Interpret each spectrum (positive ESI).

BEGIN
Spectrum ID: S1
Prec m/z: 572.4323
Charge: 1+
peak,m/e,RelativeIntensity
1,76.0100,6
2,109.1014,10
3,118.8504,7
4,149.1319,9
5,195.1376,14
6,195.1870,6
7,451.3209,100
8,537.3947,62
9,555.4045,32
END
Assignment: Ion formula probably C35H58NO5+. Eluted at 845 s.
Peaks:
- 109.1014 = C8H13+
- 149.1319 = C11H17+
- 195.1376 = C12H19O2+
- 537.3947 = C35H53O4+
- 555.4045 = C35H55O5+

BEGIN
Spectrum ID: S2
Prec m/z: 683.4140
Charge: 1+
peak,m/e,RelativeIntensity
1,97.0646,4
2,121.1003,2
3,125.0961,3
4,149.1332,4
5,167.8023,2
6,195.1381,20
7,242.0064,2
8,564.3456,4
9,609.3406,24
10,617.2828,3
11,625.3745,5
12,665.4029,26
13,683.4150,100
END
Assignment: Neutral losses: H2O to 665.4029. Tentative formulas, best first: C40H59O9+ (89% of fragment height). Top candidate: [M+H]+ of C40H58O9. If C40H59O9+: main product ions: 665.4029 C40H57O8+, 625.3745 C37H53O8+, 609.3406 C36H49O8+, 195.1381 C12H19O2+, 149.1332 C11H17+, 125.0961 C8H13O+, 121.1003 C9H13+, 97.0646 C6H9O+. Eluted at 847 s.

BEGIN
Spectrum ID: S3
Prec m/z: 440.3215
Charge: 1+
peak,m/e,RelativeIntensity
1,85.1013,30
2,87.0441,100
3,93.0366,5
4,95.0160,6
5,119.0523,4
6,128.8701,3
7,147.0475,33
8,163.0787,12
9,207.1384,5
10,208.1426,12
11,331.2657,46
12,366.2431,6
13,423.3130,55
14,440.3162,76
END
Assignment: By mass alone: 87.0441 C4H7O2+, 85.1013 C6H13+. Eluted at 850 s.

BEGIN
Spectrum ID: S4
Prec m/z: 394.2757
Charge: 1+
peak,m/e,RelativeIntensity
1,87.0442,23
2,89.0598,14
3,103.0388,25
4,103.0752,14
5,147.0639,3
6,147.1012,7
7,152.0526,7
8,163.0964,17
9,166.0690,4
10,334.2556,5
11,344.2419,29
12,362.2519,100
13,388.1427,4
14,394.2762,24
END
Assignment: By mass alone: 103.0388 C4H7O3+, 89.0598 C4H9O2+, 87.0442 C4H7O2+. Eluted at 851 s.

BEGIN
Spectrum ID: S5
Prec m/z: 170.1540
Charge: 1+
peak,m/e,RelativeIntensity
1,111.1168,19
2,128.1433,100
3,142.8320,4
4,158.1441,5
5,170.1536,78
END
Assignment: C10H20NO+; most likely C10H19NO as [M+H]+. No structure assigned. Eluted at 855 s.
Peaks:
- 111.1168 = C8H15+
- 128.1433 = C8H18N+
- 170.1536 = precursor

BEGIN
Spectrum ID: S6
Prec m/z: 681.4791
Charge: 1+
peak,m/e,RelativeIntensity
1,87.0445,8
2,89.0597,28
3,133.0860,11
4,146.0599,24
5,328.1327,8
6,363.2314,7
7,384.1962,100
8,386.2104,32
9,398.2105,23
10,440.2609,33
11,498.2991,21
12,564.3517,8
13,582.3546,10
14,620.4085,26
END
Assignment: By mass alone: 133.0860 C6H13O3+, 89.0597 C4H9O2+, 87.0445 C4H7O2+. Eluted at 859 s.

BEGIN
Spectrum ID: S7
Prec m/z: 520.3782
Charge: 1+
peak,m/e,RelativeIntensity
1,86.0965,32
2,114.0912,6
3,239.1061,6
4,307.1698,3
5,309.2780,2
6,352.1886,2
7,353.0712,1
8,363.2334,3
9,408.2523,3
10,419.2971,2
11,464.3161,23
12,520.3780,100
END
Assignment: Ion formula probably C34H50NO3+. Eluted at 861 s.
Peaks:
- 86.0965 = C5H12N+
- 114.0912 = C6H12NO+
- 239.1061 = C16H15O2+
- 307.1698 = C21H23O2+
- 309.2780 = C20H37O2+
- 363.2334 = C25H31O2+
- 408.2523 = C26H34NO3+
- 464.3161 = C30H42NO3+
- 520.3780 = precursor

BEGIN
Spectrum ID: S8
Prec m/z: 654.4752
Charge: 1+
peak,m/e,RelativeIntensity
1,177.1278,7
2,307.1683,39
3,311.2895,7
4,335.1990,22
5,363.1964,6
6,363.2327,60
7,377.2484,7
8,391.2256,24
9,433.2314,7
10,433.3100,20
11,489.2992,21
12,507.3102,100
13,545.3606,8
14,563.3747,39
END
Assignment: Ion formula probably C40H64NO6+. This ion alone may not settle the call. Some main peaks are unassigned, so the spectrum may be mixed. Eluted at 863 s.

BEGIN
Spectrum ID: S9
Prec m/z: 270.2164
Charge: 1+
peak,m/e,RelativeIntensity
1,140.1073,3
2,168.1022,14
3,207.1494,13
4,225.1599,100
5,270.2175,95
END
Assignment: C14H28N3O2+; most likely C14H27N3O2 as [M+H]+. No structure assigned. Eluted at 867 s.
Peaks:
- 168.1022 = C9H14NO2+
- 207.1494 = C12H19N2O+
- 225.1599 = C12H21N2O2+
- 270.2175 = precursor

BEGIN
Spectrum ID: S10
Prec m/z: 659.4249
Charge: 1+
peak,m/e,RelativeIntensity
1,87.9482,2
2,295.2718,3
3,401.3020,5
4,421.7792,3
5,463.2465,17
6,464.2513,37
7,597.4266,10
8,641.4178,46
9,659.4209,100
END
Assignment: Tentative formulas, best first: C40H60NaO6+ (82% of fragment height). Eluted at 869 s.

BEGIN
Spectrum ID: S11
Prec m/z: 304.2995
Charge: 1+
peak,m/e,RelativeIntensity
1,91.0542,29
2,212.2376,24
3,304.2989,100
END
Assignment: [M]+ of C21H38N; probably Benzododecinium, CCCCCCCCCCCC[N+](C)(C)Cc1ccccc1 or a near isomer. Class: Benzene and substituted derivatives. Eluted at 869 s.
Peaks:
- 91.0542 = C7H7+
- 212.2376 = C14H30N+
- 304.2989 = precursor
Ranked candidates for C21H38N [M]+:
- Benzododecinium, CCCCCCCCCCCC[N+](C)(C)Cc1ccccc1 (0.77)
- something else (0.23)

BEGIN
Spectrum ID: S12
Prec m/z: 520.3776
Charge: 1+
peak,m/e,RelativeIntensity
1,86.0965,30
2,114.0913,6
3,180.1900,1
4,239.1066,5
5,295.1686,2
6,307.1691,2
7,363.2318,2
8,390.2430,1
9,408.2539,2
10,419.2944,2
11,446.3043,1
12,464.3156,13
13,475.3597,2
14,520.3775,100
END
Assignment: Ion formula probably C34H50NO3+. Eluted at 872 s.
Peaks:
- 86.0965 = C5H12N+
- 114.0913 = C6H12NO+
- 239.1066 = C16H15O2+
- 295.1686 = C20H23O2+
- 307.1691 = C21H23O2+
- 363.2318 = C25H31O2+
- 408.2539 = C26H34NO3+
- 419.2944 = C29H39O2+
- 446.3043 = C30H40NO2+
- 464.3156 = C30H42NO3+
- 520.3775 = precursor

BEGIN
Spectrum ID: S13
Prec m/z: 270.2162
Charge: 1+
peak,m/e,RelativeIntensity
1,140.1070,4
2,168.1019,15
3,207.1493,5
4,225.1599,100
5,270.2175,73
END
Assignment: C14H28N3O2+; most likely C14H27N3O2 as [M+H]+. No structure assigned. Eluted at 878 s.
Peaks:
- 168.1019 = C9H14NO2+
- 207.1493 = C12H19N2O+
- 225.1599 = C12H21N2O2+
- 270.2175 = precursor

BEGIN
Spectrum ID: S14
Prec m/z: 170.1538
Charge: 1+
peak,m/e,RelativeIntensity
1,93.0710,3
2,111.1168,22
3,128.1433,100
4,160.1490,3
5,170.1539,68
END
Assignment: C10H20NO+; most likely C10H19NO as [M+H]+. No structure assigned. Eluted at 878 s.
Peaks:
- 111.1168 = C8H15+
- 128.1433 = C8H18N+
- 170.1539 = precursor

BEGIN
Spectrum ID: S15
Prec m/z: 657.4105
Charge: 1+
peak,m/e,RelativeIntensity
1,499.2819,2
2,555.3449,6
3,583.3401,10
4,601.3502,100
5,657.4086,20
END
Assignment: Neutral losses: C4H8 to 601.3502. Tentative formulas, best first: C35H62O9P+ (93% of fragment height); C37H57N2O8+ (93% of fragment height). Eluted at 880 s.

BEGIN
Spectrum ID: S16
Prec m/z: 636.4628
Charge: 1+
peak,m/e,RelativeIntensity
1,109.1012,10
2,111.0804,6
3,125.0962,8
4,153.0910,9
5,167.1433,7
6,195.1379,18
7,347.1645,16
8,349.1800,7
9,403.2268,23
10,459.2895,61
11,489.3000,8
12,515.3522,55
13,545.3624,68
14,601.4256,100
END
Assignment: C40H62NO5+; most likely C40H58O5 as [M+NH4]+. No structure assigned. Some main peaks are unassigned, so the spectrum may be mixed. Eluted at 880 s.

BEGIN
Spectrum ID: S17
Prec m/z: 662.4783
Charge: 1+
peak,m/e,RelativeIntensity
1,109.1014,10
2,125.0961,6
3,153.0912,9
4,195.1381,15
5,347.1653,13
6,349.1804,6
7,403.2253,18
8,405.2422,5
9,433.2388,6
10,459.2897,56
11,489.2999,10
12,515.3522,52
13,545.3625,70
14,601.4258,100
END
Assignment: Ion formula probably C42H64NO5+. Eluted at 880 s.
Peaks:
- 109.1014 = C8H13+
- 125.0961 = C8H13O+
- 153.0912 = C9H13O2+
- 195.1381 = C12H19O2+
- 347.1653 = C23H23O3+
- 349.1804 = C23H25O3+
- 403.2253 = C27H31O3+
- 405.2422 = C27H33O3+
- 433.2388 = C28H33O4+
- 459.2897 = C31H39O3+
- 489.2999 = C32H41O4+
- 515.3522 = C35H47O3+
- 545.3625 = C36H49O4+
- 601.4258 = C40H57O4+

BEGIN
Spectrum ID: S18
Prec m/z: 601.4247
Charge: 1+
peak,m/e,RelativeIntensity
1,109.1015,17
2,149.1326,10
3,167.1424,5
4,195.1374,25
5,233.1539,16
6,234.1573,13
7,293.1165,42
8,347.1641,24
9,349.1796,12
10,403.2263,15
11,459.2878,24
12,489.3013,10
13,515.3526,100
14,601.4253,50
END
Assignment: Ion formula probably C40H57O4+. Eluted at 881 s.
Peaks:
- 109.1015 = C8H13+
- 149.1326 = C11H17+
- 167.1424 = C11H19O+
- 195.1374 = C12H19O2+
- 233.1539 = C15H21O2+
- 293.1165 = C19H17O3+
- 347.1641 = C23H23O3+
- 349.1796 = C23H25O3+
- 403.2263 = C27H31O3+
- 459.2878 = C31H39O3+
- 489.3013 = C32H41O4+
- 515.3526 = C35H47O3+
- 601.4253 = precursor

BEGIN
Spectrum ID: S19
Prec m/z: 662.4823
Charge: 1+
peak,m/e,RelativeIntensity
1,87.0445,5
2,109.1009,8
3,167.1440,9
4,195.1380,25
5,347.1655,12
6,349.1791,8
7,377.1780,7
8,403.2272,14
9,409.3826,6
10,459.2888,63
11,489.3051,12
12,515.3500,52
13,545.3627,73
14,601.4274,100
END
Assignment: Ion formula probably C42H64NO5+. Eluted at 881 s.
Peaks:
- 87.0445 = C4H7O2+
- 109.1009 = C8H13+
- 195.1380 = C12H19O2+
- 347.1655 = C23H23O3+
- 349.1791 = C23H25O3+
- 403.2272 = C27H31O3+
- 409.3826 = C30H49+
- 459.2888 = C31H39O3+
- 515.3500 = C35H47O3+
- 545.3627 = C36H49O4+
- 601.4274 = C40H57O4+

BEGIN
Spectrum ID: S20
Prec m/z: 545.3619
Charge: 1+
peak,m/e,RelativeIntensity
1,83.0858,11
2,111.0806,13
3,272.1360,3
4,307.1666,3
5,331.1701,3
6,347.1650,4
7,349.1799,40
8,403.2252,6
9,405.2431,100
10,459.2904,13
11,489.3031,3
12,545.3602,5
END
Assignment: Tentative formulas, best first: C36H49O4+ (86% of fragment height). Top candidate: [M+H]+ of C36H48O4. If C36H49O4+: assigned ions: 459.2904 C31H39O3+, 405.2431 C27H33O3+, 403.2252 C27H31O3+, 349.1799 C23H25O3+, 111.0806 C7H11O+, 83.0858 C6H11+. Eluted at 891 s.

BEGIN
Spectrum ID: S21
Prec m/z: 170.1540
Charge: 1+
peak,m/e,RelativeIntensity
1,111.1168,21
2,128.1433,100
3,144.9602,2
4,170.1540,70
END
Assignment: C10H20NO+; most likely C10H19NO as [M+H]+. No structure assigned. Eluted at 895 s.
Peaks:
- 111.1168 = C8H15+
- 128.1433 = C8H18N+
- 170.1540 = precursor

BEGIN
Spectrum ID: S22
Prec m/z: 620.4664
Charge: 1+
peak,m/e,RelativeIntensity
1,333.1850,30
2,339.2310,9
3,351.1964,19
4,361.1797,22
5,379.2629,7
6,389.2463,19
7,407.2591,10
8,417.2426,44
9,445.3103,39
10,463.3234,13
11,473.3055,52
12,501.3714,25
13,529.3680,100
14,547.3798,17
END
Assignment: Ion formula probably C40H62NO4+. This ion alone may not settle the call. Some main peaks are unassigned, so the spectrum may be mixed. Eluted at 897 s.

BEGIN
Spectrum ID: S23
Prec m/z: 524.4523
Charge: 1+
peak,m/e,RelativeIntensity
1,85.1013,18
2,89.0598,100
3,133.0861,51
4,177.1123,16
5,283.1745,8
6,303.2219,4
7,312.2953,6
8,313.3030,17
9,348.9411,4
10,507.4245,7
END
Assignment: [M+NH4]+ of C28H58O7; a weak lead is CCCCCCCCCCCCCCCCOCCOCCOCCOCCOCCOCCO or something close to it. Class: Organooxygen compounds. Eluted at 899 s.
Peaks:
- 85.1013 = C6H13+
- 283.1745 = C12H27O7+
- 507.4245 = C28H59O7+
Ranked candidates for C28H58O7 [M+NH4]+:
- CCCCCCCCCCCCCCCCOCCOCCOCCOCCOCCOCCO (0.55)
- something else (0.45)

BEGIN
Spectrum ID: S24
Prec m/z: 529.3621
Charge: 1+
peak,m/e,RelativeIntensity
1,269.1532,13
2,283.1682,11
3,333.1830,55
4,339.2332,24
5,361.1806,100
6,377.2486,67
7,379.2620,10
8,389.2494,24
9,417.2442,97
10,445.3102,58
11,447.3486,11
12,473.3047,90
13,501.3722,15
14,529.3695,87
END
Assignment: No annotation. Eluted at 901 s.

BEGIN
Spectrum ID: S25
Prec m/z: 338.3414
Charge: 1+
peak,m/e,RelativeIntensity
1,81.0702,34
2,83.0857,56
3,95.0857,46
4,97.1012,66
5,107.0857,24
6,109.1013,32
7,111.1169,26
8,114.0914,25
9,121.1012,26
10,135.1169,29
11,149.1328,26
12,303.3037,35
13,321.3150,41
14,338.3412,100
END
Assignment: C22H44NO+; most likely C22H43NO as [M+H]+. No structure assigned. Class: Fatty Acyls. Eluted at 901 s.
Peaks:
- 81.0702 = C6H9+
- 83.0857 = C6H11+
- 95.0857 = C7H11+
- 97.1012 = C7H13+
- 107.0857 = C8H11+
- 109.1013 = C8H13+
- 111.1169 = C8H15+
- 114.0914 = C6H12NO+
- 121.1012 = C9H13+
- 135.1169 = C10H15+
- 149.1328 = C11H17+
- 303.3037 = C22H39+
- 321.3150 = C22H41O+
- 338.3412 = precursor

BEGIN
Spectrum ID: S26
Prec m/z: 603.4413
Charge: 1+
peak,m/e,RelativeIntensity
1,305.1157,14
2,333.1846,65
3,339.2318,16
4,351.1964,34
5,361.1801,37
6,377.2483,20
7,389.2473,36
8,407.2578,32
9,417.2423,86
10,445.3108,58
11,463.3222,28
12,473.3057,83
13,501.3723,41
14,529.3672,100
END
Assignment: Ion formula probably C40H59O4+. Eluted at 903 s.
Peaks:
- 305.1157 = C20H17O3+
- 333.1846 = C23H25O2+
- 339.2318 = C23H31O2+
- 351.1964 = C23H27O3+
- 361.1801 = C24H25O3+
- 377.2483 = C26H33O2+
- 389.2473 = C27H33O2+
- 407.2578 = C27H35O3+
- 417.2423 = C28H33O3+
- 445.3108 = C31H41O2+
- 463.3222 = C31H43O3+
- 473.3057 = C32H41O3+
- 501.3723 = C35H49O2+
- 529.3672 = C36H49O3+

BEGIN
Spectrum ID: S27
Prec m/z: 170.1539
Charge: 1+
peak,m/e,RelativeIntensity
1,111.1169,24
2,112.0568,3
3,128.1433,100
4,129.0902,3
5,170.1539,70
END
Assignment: C10H20NO+; most likely C10H19NO as [M+H]+. No structure assigned. Eluted at 907 s.
Peaks:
- 111.1169 = C8H15+
- 128.1433 = C8H18N+
- 170.1539 = precursor

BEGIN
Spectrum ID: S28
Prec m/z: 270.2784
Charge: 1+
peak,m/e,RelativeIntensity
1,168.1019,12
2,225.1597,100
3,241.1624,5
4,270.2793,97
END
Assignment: Ion formula probably C17H36NO+. Eluted at 910 s.

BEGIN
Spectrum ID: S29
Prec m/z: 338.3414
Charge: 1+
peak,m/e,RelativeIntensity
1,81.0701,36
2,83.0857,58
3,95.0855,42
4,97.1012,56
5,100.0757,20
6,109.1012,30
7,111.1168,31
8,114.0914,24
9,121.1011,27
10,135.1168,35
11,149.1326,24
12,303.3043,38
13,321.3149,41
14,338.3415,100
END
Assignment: C22H44NO+; most likely C22H43NO as [M+H]+. No structure assigned. Class: Fatty Acyls. Eluted at 918 s.
Peaks:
- 81.0701 = C6H9+
- 83.0857 = C6H11+
- 95.0855 = C7H11+
- 97.1012 = C7H13+
- 100.0757 = C5H10NO+
- 109.1012 = C8H13+
- 111.1168 = C8H15+
- 114.0914 = C6H12NO+
- 121.1011 = C9H13+
- 135.1168 = C10H15+
- 149.1326 = C11H17+
- 303.3043 = C22H39+
- 321.3149 = C22H41O+
- 338.3415 = precursor
